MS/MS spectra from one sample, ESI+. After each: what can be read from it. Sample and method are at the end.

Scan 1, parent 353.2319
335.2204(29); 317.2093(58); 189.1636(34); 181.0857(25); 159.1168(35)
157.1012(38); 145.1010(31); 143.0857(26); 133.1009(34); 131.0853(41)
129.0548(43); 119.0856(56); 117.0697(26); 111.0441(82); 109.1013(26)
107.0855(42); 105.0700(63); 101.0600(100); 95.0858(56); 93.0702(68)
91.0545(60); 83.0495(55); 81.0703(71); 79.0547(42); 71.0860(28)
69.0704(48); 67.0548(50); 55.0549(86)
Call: Fragments with one fitting formula: 159.1168 C12H15+, 145.1010 C11H13+, 143.0857 C11H11+, 133.1009 C10H13+, 131.0853 C10H11+, 119.0856 C9H11+, 117.0697 C9H9+, 109.1013 C8H13+, 107.0855 C8H11+, 105.0700 C8H9+, 101.0600 C5H9O2+, 95.0858 C7H11+, 93.0702 C7H9+, 91.0545 C7H7+, 83.0495 C5H7O+, 81.0703 C6H9+, 79.0547 C6H7+, 71.0860 C5H11+, 69.0704 C5H9+, 67.0548 C5H7+, 55.0549 C4H7+. Commonly read as 91.0545 (benzyl or tropylium), though other structures fit. No confident formula. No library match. Observed at 152 s.

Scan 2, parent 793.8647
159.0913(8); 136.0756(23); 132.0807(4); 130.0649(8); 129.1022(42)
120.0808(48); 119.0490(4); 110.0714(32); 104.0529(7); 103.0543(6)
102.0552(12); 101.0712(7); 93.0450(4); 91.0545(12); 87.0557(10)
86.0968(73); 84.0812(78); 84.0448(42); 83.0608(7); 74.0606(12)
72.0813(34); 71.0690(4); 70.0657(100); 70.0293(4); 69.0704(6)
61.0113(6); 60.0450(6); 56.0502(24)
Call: Fragments with one fitting formula: 159.0913 C10H11N2+, 130.0649 C9H8N+, 120.0808 C8H10N+, 110.0714 C5H8N3+, 103.0543 C8H7+, 102.0552 C4H8NO2+, 101.0712 C4H9N2O+, 91.0545 C7H7+, 87.0557 C3H7N2O+, 86.0968 C5H12N+, 84.0812 C5H10N+, 84.0448 C4H6NO+, 83.0608 C4H7N2+, 74.0606 C3H8NO+, 72.0813 C4H10N+, 70.0657 C4H8N+, 69.0704 C5H9+, 60.0450 C2H6NO+, 56.0502 C3H6N+. Commonly read as 120.0808 (phenylalanine immonium), 110.0714 (histidine immonium), 86.0968 (leucine or isoleucine immonium), though other structures fit. No confident formula. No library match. Observed at 152 s.

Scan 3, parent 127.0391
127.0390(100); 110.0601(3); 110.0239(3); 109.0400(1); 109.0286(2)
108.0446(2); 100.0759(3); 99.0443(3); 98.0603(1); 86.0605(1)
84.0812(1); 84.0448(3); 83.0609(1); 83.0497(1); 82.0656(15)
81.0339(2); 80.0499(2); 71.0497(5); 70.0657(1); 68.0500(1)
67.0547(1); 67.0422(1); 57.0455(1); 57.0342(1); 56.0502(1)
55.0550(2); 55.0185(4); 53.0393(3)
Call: Composition C6H7O3+; not identified further. Observed at 152 s.

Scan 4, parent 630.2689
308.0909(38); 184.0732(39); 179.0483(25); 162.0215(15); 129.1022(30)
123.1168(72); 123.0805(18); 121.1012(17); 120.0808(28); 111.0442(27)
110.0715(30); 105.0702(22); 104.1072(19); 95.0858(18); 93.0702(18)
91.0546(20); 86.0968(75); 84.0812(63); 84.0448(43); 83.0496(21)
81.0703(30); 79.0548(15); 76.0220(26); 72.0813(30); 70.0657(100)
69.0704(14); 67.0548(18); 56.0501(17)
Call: Fragments with one fitting formula: 123.1168 C9H15+, 121.1012 C9H13+, 120.0808 C8H10N+, 111.0442 C6H7O2+, 110.0715 C5H8N3+, 105.0702 C8H9+, 104.1072 C5H14NO+, 95.0858 C7H11+, 93.0702 C7H9+, 91.0546 C7H7+, 86.0968 C5H12N+, 84.0812 C5H10N+, 84.0448 C4H6NO+, 83.0496 C5H7O+, 81.0703 C6H9+, 79.0548 C6H7+, 72.0813 C4H10N+, 70.0657 C4H8N+, 69.0704 C5H9+, 67.0548 C5H7+, 56.0501 C3H6N+. Commonly read as 120.0808 (phenylalanine immonium), 110.0715 (histidine immonium), 104.1072 (choline), though other structures fit. Formula candidates: C24H44N3O16+, score 0.14. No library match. Observed at 152 s.

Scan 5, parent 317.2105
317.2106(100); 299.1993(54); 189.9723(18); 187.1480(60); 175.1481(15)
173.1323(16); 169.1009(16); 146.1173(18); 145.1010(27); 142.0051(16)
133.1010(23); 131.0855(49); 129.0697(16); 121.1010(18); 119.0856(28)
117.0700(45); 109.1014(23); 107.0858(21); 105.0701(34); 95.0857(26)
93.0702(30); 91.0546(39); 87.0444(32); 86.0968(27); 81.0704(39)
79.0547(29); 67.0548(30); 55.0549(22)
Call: Fragments with one fitting formula: 173.1323 C13H17+, 169.1009 C13H13+, 145.1010 C11H13+, 133.1010 C10H13+, 131.0855 C10H11+, 129.0697 C10H9+, 121.1010 C9H13+, 119.0856 C9H11+, 117.0700 C9H9+, 109.1014 C8H13+, 107.0858 C8H11+, 105.0701 C8H9+, 95.0857 C7H11+, 93.0702 C7H9+, 91.0546 C7H7+, 87.0444 C4H7O2+, 86.0968 C5H12N+, 81.0704 C6H9+, 79.0547 C6H7+, 67.0548 C5H7+, 55.0549 C4H7+. Commonly read as 91.0546 (benzyl or tropylium), 86.0968 (leucine or isoleucine immonium), though other structures fit. No confident formula. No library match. Observed at 152 s.

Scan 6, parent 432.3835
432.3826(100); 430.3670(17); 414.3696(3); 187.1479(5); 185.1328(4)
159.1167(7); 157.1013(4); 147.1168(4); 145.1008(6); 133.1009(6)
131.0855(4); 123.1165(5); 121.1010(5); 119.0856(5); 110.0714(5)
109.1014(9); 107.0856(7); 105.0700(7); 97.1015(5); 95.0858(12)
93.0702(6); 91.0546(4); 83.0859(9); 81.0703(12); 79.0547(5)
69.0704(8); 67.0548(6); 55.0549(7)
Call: Tentative composition C28H50NO2+. Confidence 0.79. Observed at 153 s.
Peak assignments: 55.0549 C4H7+ | 67.0548 C5H7+ | 69.0704 C5H9+ | 79.0547 C6H7+ | 81.0703 C6H9+ | 83.0859 C6H11+ | 91.0546 C7H7+ | 93.0702 C7H9+ | 95.0858 C7H11+ | 97.1015 C7H13+ | 105.0700 C8H9+ | 107.0856 C8H11+ | 109.1014 C8H13+ | 119.0856 C9H11+ | 121.1010 C9H13+ | 123.1165 C9H15+ | 131.0855 C10H11+ | 133.1009 C10H13+ | 145.1008 C11H13+ | 147.1168 C11H15+ | 157.1013 C12H13+ | 159.1167 C12H15+ | 185.1328 C14H17+ | 187.1479 C14H19+ | 432.3826 precursor

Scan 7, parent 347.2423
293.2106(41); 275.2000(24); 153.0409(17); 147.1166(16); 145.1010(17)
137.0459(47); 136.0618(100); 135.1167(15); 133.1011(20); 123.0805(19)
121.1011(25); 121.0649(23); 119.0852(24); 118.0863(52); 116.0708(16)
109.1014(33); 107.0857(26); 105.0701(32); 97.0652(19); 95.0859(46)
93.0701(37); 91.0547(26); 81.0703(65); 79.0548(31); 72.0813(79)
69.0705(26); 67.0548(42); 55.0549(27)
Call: Precursor loses 3 H2O to 293.2106. Fragments with one fitting formula: 147.1166 C11H15+, 145.1010 C11H13+, 135.1167 C10H15+, 133.1011 C10H13+, 121.1011 C9H13+, 119.0852 C9H11+, 118.0863 C5H12NO2+, 116.0708 C5H10NO2+, 109.1014 C8H13+, 107.0857 C8H11+, 105.0701 C8H9+, 97.0652 C6H9O+, 95.0859 C7H11+, 93.0701 C7H9+, 91.0547 C7H7+, 81.0703 C6H9+, 79.0548 C6H7+, 72.0813 C4H10N+, 69.0705 C5H9+, 67.0548 C5H7+, 55.0549 C4H7+. Commonly read as 91.0547 (benzyl or tropylium), though other structures fit. No confident formula. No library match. Observed at 155 s.

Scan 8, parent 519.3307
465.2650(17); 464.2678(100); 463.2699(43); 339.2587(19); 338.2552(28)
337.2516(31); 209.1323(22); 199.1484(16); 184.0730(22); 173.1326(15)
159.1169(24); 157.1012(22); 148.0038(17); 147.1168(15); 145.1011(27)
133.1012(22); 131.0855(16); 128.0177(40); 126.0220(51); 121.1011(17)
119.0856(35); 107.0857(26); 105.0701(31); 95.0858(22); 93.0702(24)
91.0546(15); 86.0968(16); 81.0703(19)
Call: Precursor loses C4H8 to 463.2699. Fragments with one fitting formula: 173.1326 C13H17+, 159.1169 C12H15+, 157.1012 C12H13+, 147.1168 C11H15+, 145.1011 C11H13+, 133.1012 C10H13+, 131.0855 C10H11+, 121.1011 C9H13+, 119.0856 C9H11+, 107.0857 C8H11+, 105.0701 C8H9+, 95.0858 C7H11+, 93.0702 C7H9+, 91.0546 C7H7+, 86.0968 C5H12N+, 81.0703 C6H9+. No confident formula. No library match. Observed at 155 s.

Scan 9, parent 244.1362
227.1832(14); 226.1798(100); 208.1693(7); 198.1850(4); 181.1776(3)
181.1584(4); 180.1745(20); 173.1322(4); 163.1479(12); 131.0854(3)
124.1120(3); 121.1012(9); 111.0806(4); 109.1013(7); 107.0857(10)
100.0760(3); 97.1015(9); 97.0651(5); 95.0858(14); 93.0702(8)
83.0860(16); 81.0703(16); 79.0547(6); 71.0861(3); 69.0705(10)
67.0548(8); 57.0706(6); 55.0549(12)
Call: Likely formula C12H21NO2S ([M+H]+, ion C12H22NO2S+). Some main peaks are unassigned, so the spectrum may be mixed. Observed at 155 s.

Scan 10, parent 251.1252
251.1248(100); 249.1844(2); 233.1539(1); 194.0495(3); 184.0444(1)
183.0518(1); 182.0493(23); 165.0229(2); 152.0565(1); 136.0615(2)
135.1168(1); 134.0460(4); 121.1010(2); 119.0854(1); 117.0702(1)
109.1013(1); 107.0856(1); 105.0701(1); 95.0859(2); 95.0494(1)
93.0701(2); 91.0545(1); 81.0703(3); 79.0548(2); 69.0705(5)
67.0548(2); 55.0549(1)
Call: Composition C12H20NaO4+; not identified further. Another ion of the same compound would help confirm this. Observed at 156 s.

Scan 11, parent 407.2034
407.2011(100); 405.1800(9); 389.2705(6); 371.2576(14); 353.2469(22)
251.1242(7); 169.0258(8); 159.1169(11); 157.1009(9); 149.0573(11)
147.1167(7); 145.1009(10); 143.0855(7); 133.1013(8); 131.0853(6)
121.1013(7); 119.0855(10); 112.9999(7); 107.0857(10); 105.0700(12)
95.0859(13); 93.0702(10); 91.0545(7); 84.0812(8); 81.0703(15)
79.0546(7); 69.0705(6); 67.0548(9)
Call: Fragments with one fitting formula: 159.1169 C12H15+, 157.1009 C12H13+, 147.1167 C11H15+, 145.1009 C11H13+, 143.0855 C11H11+, 133.1013 C10H13+, 131.0853 C10H11+, 121.1013 C9H13+, 119.0855 C9H11+, 107.0857 C8H11+, 105.0700 C8H9+, 95.0859 C7H11+, 93.0702 C7H9+, 91.0545 C7H7+, 84.0812 C5H10N+, 81.0703 C6H9+, 79.0546 C6H7+, 69.0705 C5H9+, 67.0548 C5H7+. Commonly read as 91.0545 (benzyl or tropylium), 84.0812 (lysine or pipecolate immonium), though other structures fit. No confident formula. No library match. Observed at 157 s.

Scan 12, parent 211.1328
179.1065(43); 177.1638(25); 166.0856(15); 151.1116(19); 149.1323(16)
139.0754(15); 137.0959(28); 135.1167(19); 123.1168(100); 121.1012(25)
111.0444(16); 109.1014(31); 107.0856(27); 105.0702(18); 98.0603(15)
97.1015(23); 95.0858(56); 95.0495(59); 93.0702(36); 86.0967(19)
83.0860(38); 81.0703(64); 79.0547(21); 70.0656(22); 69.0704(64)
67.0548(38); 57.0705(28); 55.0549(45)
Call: Precursor loses CH4O to 179.1065, C2H4O2 to 151.1116. Fragments with one fitting formula: 149.1323 C11H17+, 135.1167 C10H15+, 123.1168 C9H15+, 121.1012 C9H13+, 111.0444 C6H7O2+, 109.1014 C8H13+, 107.0856 C8H11+, 105.0702 C8H9+, 97.1015 C7H13+, 95.0858 C7H11+, 95.0495 C6H7O+, 93.0702 C7H9+, 86.0967 C5H12N+, 83.0860 C6H11+, 81.0703 C6H9+, 79.0547 C6H7+, 69.0704 C5H9+, 67.0548 C5H7+, 57.0705 C4H9+, 55.0549 C4H7+. Commonly read as 86.0967 (leucine or isoleucine immonium), though other structures fit. No confident formula. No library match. Observed at 157 s.

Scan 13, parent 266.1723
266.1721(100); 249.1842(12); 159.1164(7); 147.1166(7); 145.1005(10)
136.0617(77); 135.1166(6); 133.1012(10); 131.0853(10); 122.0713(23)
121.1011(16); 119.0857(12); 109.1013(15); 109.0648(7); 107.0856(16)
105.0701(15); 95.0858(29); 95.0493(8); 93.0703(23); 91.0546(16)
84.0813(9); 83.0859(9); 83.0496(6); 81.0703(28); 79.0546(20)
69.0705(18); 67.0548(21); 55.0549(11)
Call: Composition C13H25NNaO3+; not identified further. Another ion of the same compound would help confirm this. Confidence 0.98. Observed at 157 s.
Peak assignments: 55.0549 C4H7+ | 67.0548 C5H7+ loss of C8H18NNaO3 | 69.0705 C5H9+ loss of C8H16NNaO3 | 79.0546 C6H7+ loss of C7H18NNaO3 | 81.0703 C6H9+ loss of C7H16NNaO3 | 83.0496 C5H7O+ loss of C8H18NNaO2 | 83.0859 C6H11+ loss of C7H14NNaO3 | 84.0813 C5H10N+ loss of C8H15NaO3 | 91.0546 C7H7+ loss of C6H18NNaO3 | 93.0703 C7H9+ loss of C6H16NNaO3 | 95.0493 C6H7O+ loss of C7H18NNaO2 | 95.0858 C7H11+ loss of C6H14NNaO3 | 105.0701 C8H9+ loss of C5H16NNaO3 | 107.0856 C8H11+ loss of C5H14NNaO3 | 109.0648 C7H9O+ loss of C6H16NNaO2 | 109.1013 C8H13+ loss of C5H12NNaO3 | 119.0857 C9H11+ loss of C4H14NNaO3 | 121.1011 C9H13+ loss of C4H12NNaO3 | 131.0853 C10H11+ loss of C3H14NNaO3 | 133.1012 C10H13+ loss of C3H12NNaO3 | 135.1166 C10H15+ loss of C3H10NNaO3 | 145.1005 C11H13+ loss of C2H12NNaO3 | 147.1166 C11H15+ loss of C2H10NNaO3 | 159.1164 C12H15+ loss of CH10NNaO3 | 266.1721 precursor

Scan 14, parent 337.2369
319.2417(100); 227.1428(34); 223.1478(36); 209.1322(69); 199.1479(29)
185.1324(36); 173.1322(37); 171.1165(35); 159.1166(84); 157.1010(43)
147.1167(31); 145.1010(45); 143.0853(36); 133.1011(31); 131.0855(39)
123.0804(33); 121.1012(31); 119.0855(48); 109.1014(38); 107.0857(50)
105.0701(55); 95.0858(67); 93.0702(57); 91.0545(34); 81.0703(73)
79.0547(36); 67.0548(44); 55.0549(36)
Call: Tentative composition C20H33O4+. Confidence 0.80. Observed at 158 s.
Peak assignments: 55.0549 C4H7+ | 67.0548 C5H7+ | 79.0547 C6H7+ | 81.0703 C6H9+ | 91.0545 C7H7+ | 93.0702 C7H9+ | 95.0858 C7H11+ | 105.0701 C8H9+ | 107.0857 C8H11+ | 109.1014 C8H13+ | 119.0855 C9H11+ | 121.1012 C9H13+ | 123.0804 C8H11O+ | 131.0855 C10H11+ | 133.1011 C10H13+ | 143.0853 C11H11+ loss of C9H22O4 | 145.1010 C11H13+ loss of C9H20O4 | 147.1167 C11H15+ loss of C9H18O4 | 157.1010 C12H13+ loss of C8H20O4 | 159.1166 C12H15+ loss of C8H18O4 | 171.1165 C13H15+ loss of C7H18O4 | 173.1322 C13H17+ loss of C7H16O4 | 185.1324 C14H17+ loss of C6H16O4 | 223.1478 C17H19+ loss of C3H14O4

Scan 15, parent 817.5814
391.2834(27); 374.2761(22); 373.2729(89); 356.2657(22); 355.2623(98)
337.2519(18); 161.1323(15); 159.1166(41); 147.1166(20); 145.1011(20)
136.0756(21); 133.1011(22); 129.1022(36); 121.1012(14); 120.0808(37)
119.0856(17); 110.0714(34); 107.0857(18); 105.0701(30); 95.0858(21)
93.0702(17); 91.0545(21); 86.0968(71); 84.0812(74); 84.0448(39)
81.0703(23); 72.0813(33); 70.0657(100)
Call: Fragments with one fitting formula: 161.1323 C12H17+, 159.1166 C12H15+, 147.1166 C11H15+, 145.1011 C11H13+, 133.1011 C10H13+, 121.1012 C9H13+, 120.0808 C8H10N+, 119.0856 C9H11+, 110.0714 C5H8N3+, 107.0857 C8H11+, 105.0701 C8H9+, 95.0858 C7H11+, 93.0702 C7H9+, 91.0545 C7H7+, 86.0968 C5H12N+, 84.0812 C5H10N+, 84.0448 C4H6NO+, 81.0703 C6H9+, 72.0813 C4H10N+, 70.0657 C4H8N+. Commonly read as 120.0808 (phenylalanine immonium), 110.0714 (histidine immonium), 91.0545 (benzyl or tropylium), though other structures fit. No confident formula. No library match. Observed at 158 s.

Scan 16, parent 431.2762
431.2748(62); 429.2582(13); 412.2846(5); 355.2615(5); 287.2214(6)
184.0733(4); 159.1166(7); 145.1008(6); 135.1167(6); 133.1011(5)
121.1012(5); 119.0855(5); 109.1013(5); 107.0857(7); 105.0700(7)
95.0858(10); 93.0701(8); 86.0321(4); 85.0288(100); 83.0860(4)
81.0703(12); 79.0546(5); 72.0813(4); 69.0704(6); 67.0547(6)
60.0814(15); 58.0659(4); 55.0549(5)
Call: Fragments with one fitting formula: 159.1166 C12H15+, 145.1008 C11H13+, 135.1167 C10H15+, 119.0855 C9H11+, 109.1013 C8H13+, 107.0857 C8H11+, 105.0700 C8H9+, 95.0858 C7H11+, 93.0701 C7H9+, 85.0288 C4H5O2+, 81.0703 C6H9+, 79.0546 C6H7+, 69.0704 C5H9+, 67.0547 C5H7+, 60.0814 C3H10N+. Commonly read as 85.0288 (the acylcarnitine marker), though other structures fit. No confident formula. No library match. Observed at 159 s.

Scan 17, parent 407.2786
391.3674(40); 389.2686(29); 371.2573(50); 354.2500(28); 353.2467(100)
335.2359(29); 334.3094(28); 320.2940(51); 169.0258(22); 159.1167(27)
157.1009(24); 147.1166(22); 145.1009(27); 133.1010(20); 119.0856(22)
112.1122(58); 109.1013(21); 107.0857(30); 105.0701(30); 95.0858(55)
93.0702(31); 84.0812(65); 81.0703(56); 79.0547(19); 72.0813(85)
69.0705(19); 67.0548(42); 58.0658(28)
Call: Precursor loses H2O to 389.2686, 2 H2O to 371.2573, 3 H2O to 353.2467. Fragments with one fitting formula: 159.1167 C12H15+, 157.1009 C12H13+, 147.1166 C11H15+, 145.1009 C11H13+, 133.1010 C10H13+, 119.0856 C9H11+, 112.1122 C7H14N+, 109.1013 C8H13+, 107.0857 C8H11+, 105.0701 C8H9+, 95.0858 C7H11+, 93.0702 C7H9+, 84.0812 C5H10N+, 81.0703 C6H9+, 79.0547 C6H7+, 72.0813 C4H10N+, 69.0705 C5H9+, 67.0548 C5H7+, 58.0658 C3H8N+. Commonly read as 84.0812 (lysine or pipecolate immonium), though other structures fit. No confident formula. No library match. Observed at 160 s.

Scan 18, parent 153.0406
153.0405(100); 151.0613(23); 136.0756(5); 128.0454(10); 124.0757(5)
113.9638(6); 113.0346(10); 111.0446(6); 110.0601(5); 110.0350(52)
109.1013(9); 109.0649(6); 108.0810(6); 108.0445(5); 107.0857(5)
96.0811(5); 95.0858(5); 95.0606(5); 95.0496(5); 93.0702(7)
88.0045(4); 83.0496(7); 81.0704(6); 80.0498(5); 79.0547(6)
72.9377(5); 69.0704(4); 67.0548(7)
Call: Likely formula C5H4N4O2 ([M+H]+, ion C5H5N4O2+). Observed at 160 s.

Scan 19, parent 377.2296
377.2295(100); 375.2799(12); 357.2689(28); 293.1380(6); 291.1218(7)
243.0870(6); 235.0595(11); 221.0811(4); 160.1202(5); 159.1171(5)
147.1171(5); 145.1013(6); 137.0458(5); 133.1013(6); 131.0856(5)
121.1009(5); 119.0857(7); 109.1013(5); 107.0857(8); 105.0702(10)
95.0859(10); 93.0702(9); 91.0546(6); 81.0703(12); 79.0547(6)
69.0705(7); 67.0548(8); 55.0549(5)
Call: Fragments with one fitting formula: 159.1171 C12H15+, 147.1171 C11H15+, 145.1013 C11H13+, 133.1013 C10H13+, 131.0856 C10H11+, 121.1009 C9H13+, 119.0857 C9H11+, 109.1013 C8H13+, 107.0857 C8H11+, 105.0702 C8H9+, 95.0859 C7H11+, 93.0702 C7H9+, 91.0546 C7H7+, 81.0703 C6H9+, 79.0547 C6H7+, 69.0705 C5H9+, 67.0548 C5H7+, 55.0549 C4H7+. Commonly read as 91.0546 (benzyl or tropylium), though other structures fit. No confident formula. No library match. Observed at 160 s.

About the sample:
Species: Mus musculus
Acquired on: Q Exactive Plus
Method: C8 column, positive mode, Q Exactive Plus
Health: acute Chagas disease
Time: 17 days after infection
Treatment: infected, benznidazole
Strain: C3H/HeJ
Material: liver
Project: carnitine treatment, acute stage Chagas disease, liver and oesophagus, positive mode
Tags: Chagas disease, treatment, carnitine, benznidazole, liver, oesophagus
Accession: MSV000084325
